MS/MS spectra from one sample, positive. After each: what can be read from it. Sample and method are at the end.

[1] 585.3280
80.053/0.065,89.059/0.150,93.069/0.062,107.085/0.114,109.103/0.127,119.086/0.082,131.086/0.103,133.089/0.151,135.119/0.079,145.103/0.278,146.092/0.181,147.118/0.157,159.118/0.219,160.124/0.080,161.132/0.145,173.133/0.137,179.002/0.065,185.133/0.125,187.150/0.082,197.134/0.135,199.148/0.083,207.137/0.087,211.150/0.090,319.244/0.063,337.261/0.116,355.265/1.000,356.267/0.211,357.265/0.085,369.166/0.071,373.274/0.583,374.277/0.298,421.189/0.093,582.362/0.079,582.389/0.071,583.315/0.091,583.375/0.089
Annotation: [M+H]+ of C30H48O11; a weak lead is Cholic acid glucuronide, CC(CCC(=O)O)C1CCC2C3C(O)CC4CC(OC5OC(C(=O)O)C(O)C(O)C5O)CCC4(C)C3CC(O)C12C or something close to it. Class: Steroids and steroid derivatives. Eluted at 3.4 min.
Peaks:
89.059: C4H9O2+
107.085: C8H11+
119.086: C9H11+
131.086: C10H11+
147.118: C11H15+
159.118: C12H15+
173.133: C13H17+
185.133: C14H17+
211.150: C16H19+
319.244: C24H31+
355.265: C24H35O2+
357.265: C20H37O5+
373.274: C24H37O3+

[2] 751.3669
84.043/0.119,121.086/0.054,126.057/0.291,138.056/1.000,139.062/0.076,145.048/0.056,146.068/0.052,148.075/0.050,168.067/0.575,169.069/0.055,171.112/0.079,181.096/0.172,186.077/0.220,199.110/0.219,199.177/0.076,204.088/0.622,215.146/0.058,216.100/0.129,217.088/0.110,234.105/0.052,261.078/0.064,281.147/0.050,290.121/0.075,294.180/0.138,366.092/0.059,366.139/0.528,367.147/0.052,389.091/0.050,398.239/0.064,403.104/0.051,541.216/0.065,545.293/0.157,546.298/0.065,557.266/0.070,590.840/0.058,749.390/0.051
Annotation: Small ions: 168.067 C8H10NO3+, 138.056 C7H8NO2+, 121.086 C5H13O3+. No confident formula. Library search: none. Eluted at 2.8 min.

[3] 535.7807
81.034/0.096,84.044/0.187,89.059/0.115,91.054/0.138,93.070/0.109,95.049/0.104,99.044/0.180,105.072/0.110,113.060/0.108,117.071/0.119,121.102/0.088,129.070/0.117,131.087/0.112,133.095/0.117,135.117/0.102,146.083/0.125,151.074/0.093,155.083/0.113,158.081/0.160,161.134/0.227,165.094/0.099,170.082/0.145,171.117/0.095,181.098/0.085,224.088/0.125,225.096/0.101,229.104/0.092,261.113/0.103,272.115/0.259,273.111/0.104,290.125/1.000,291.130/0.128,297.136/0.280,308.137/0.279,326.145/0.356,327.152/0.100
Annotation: Small ions: 171.117 C13H15+, 170.082 C8H12NO3+, 161.134 C12H17+, 135.117 C10H15+, 131.087 C10H11+, 129.070 C10H9+, 121.102 C9H13+, 117.071 C9H9+, 99.044 C5H7O2+, 95.049 C6H7O+, 93.070 C7H9+, 91.054 C7H7+, 84.044 C4H6NO+, 81.034 C5H5O+. No confident formula. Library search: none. Eluted at 3.4 min.

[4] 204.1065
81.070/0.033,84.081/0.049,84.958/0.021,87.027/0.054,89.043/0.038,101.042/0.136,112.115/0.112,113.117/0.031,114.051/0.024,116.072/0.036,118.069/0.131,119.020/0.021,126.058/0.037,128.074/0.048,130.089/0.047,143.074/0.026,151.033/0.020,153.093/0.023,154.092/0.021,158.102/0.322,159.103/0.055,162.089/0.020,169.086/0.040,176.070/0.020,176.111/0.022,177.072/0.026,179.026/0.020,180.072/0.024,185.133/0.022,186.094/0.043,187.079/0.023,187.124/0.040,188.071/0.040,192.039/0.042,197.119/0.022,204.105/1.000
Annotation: Small ions: 84.081 C5H10N+, 81.070 C6H9+. No confident formula. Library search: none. Eluted at 2.7 min.

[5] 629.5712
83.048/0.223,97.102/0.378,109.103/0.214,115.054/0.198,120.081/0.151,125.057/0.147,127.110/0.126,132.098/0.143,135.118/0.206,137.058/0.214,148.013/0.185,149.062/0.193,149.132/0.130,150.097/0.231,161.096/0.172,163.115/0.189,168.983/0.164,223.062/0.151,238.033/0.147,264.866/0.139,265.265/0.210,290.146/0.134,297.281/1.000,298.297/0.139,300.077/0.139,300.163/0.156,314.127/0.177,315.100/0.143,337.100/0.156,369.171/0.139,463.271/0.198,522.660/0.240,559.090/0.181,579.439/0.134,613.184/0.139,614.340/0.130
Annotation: Small ions: 149.132 C11H17+, 120.081 C8H10N+, 115.054 C9H7+, 97.102 C7H13+. No confident formula. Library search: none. Eluted at 6.9 min.

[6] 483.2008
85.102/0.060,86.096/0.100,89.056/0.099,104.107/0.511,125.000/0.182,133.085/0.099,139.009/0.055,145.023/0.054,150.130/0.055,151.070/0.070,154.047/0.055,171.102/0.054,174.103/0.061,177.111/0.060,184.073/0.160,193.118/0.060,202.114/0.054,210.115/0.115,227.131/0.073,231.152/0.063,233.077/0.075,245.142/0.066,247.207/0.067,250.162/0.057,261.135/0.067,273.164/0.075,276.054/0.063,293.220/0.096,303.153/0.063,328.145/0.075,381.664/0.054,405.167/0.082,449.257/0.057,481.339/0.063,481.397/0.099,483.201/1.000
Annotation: Small ions: 104.107 C5H14NO+, 85.102 C6H13+. No confident formula. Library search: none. Eluted at 5.3 min.

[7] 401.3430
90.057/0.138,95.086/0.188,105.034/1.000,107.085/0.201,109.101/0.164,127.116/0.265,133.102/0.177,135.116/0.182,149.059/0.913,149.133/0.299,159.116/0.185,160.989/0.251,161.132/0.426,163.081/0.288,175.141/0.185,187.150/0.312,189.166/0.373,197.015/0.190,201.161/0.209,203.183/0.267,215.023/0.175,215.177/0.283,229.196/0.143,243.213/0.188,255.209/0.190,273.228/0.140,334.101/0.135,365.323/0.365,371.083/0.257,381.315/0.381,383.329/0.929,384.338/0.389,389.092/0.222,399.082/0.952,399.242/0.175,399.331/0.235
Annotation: Ion formula C27H45O2+; adduct and structure open. Eluted at 4.6 min.

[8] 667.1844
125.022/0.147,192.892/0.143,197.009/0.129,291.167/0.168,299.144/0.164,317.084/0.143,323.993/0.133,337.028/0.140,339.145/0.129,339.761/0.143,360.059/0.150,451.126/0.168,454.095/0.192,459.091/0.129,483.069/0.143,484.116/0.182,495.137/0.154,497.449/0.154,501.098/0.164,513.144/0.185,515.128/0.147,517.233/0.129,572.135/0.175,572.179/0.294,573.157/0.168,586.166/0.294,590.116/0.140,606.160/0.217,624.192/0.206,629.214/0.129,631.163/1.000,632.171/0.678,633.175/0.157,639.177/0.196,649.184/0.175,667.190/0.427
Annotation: Neutral losses: 2 H2O to 631.163. No confident formula. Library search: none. Eluted at 7.8 min.

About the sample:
Sample origin: Homo sapiens
Mass spectrometer: maXis
Recent antibiotic use: <1 week
Material: stool
Clinical group: rotavirus vaccine non-responder
Extract: ethanol extraction
Project: CMI - UVA Fecal Metabolomics 10.11.2018
